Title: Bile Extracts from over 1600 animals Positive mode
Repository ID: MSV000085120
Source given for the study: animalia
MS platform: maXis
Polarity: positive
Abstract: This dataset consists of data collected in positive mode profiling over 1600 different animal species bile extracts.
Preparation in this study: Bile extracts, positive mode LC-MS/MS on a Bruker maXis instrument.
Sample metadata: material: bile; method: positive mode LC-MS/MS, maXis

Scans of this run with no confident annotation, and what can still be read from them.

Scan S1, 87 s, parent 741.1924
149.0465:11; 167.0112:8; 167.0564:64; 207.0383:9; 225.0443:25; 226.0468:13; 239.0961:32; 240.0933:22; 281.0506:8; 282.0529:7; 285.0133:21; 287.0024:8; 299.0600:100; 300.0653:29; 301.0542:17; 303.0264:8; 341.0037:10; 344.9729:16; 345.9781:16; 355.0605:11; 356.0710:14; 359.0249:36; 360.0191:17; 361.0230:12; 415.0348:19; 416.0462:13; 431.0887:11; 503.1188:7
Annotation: Likely siloxane background ion.

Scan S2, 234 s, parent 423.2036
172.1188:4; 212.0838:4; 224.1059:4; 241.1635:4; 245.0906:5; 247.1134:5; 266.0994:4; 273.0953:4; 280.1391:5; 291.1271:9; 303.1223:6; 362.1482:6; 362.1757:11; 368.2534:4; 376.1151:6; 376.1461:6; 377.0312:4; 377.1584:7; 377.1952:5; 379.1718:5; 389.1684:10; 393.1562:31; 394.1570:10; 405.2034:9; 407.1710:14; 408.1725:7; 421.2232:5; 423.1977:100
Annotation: Tentative formulas, best first: C23H27N4O4+ (62% of fragment height). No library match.

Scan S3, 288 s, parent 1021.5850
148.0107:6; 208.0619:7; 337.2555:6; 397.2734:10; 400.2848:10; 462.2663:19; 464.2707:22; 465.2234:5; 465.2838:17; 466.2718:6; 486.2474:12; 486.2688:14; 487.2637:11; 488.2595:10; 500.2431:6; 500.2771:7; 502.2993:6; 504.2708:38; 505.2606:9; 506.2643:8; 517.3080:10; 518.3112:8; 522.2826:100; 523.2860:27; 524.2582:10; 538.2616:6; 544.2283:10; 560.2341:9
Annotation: Best ion formula, uncertain: C52H90N2NaO12S2+. This scan alone may not settle the call.

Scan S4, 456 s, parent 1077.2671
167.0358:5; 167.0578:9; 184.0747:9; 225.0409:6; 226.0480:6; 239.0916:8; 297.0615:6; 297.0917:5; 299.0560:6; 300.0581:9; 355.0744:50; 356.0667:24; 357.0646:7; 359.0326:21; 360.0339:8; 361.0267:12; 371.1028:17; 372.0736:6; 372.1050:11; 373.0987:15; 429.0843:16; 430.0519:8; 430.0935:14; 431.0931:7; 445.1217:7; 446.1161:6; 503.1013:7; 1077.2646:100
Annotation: Likely siloxane background ion.

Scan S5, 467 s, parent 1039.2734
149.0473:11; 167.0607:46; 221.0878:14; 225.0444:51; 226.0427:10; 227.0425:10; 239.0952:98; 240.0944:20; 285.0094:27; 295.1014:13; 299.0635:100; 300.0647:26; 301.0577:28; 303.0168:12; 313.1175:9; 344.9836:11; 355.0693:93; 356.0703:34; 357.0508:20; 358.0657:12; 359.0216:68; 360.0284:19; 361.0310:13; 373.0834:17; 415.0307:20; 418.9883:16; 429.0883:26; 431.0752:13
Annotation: Likely siloxane background ion.

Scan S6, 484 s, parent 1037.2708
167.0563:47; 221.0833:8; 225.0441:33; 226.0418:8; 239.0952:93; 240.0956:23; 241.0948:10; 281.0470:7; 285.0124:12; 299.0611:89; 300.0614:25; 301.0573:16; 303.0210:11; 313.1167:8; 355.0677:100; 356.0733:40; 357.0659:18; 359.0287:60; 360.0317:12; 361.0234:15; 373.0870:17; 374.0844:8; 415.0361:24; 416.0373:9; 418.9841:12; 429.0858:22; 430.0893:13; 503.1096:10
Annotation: Likely siloxane background ion.

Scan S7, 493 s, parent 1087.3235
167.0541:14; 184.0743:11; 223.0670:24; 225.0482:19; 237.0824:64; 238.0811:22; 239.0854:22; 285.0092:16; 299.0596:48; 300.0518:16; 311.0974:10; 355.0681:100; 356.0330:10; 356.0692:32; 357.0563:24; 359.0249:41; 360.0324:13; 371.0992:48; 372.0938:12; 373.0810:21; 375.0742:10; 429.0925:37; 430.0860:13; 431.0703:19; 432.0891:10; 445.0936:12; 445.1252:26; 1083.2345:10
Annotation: Likely siloxane background ion.

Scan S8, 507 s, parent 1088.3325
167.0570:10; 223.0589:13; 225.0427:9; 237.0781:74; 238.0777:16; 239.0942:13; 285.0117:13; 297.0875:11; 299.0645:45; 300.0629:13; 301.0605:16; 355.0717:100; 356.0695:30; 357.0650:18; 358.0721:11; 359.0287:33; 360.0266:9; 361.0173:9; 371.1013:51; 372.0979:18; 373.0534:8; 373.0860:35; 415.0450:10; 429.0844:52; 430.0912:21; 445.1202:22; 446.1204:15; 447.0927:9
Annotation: Likely siloxane background ion.

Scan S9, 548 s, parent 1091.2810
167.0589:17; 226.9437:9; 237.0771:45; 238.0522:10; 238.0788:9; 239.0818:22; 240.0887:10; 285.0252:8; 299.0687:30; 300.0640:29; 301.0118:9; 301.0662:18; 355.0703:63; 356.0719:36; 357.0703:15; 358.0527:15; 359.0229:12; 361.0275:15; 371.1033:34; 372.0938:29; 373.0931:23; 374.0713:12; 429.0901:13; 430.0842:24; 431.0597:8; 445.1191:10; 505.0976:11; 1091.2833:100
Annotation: Likely siloxane background ion. This scan alone may not settle the call.

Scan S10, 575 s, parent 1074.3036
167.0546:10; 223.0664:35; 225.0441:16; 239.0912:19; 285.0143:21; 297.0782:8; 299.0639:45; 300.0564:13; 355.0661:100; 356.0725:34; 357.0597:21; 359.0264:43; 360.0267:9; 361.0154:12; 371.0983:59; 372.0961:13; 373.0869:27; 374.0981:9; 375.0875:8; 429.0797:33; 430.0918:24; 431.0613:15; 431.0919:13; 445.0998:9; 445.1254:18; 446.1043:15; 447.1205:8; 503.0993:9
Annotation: Likely siloxane background ion.

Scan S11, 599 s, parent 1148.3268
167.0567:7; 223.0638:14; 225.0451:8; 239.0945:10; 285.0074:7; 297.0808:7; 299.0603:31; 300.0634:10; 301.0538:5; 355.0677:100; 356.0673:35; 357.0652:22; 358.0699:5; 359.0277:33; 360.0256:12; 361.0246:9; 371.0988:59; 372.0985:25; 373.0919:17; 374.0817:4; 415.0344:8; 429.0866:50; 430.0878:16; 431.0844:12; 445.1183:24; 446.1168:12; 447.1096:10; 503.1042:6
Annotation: Likely siloxane background ion.

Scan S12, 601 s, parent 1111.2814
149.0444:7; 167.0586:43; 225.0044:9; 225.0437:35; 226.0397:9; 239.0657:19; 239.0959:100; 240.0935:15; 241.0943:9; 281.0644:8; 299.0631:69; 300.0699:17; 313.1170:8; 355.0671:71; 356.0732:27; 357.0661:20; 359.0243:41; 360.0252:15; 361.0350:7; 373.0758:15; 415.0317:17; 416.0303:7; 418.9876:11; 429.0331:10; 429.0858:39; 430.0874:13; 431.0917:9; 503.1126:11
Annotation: Likely siloxane background ion.

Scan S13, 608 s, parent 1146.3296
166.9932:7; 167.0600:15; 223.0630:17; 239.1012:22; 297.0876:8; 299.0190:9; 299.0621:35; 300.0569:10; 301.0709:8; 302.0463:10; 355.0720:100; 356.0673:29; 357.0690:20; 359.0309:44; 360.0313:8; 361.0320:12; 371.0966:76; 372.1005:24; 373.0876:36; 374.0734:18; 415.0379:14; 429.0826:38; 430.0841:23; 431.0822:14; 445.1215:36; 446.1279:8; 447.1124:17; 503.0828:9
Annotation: Likely siloxane background ion.

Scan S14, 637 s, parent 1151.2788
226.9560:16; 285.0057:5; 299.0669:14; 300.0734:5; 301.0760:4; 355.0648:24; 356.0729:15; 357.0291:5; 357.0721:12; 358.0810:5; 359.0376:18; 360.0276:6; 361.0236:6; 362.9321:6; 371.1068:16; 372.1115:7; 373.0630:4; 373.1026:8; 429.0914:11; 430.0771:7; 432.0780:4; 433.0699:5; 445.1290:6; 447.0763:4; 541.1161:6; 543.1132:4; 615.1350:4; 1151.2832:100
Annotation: Likely siloxane background ion. This scan alone may not settle the call.

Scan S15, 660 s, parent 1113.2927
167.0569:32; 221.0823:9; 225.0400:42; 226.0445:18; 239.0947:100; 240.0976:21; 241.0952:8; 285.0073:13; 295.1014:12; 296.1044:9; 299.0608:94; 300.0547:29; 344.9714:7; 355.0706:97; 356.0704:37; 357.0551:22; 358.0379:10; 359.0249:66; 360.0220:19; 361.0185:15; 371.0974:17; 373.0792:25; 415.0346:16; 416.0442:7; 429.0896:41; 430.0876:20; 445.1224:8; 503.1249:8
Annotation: Likely siloxane background ion.

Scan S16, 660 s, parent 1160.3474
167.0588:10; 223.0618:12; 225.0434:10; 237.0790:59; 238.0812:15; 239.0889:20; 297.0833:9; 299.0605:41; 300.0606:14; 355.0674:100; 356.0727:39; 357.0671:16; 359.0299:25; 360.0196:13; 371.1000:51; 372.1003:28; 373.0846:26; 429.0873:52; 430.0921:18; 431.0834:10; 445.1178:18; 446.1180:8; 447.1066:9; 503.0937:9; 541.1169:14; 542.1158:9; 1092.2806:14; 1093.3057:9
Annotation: Likely siloxane background ion.

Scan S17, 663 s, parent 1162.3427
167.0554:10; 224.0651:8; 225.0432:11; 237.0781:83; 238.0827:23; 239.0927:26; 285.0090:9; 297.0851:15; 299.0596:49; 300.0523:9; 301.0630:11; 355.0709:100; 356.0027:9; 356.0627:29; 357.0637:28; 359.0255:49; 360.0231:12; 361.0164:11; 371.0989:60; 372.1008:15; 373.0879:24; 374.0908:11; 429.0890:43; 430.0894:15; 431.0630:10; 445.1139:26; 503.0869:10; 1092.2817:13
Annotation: Likely siloxane background ion.

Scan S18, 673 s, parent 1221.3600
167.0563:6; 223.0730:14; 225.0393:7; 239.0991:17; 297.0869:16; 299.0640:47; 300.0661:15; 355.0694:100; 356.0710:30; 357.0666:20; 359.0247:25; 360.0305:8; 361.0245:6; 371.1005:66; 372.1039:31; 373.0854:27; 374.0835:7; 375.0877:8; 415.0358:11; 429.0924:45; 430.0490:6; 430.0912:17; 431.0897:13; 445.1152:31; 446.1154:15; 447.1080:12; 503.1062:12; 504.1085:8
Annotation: Likely siloxane background ion.

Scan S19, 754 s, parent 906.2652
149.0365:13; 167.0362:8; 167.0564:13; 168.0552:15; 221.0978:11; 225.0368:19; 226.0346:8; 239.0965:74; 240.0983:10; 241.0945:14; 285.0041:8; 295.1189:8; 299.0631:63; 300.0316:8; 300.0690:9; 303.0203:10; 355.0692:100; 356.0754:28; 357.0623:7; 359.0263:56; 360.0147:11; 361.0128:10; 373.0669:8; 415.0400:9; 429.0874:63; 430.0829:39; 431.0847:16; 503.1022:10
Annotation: Likely siloxane background ion.
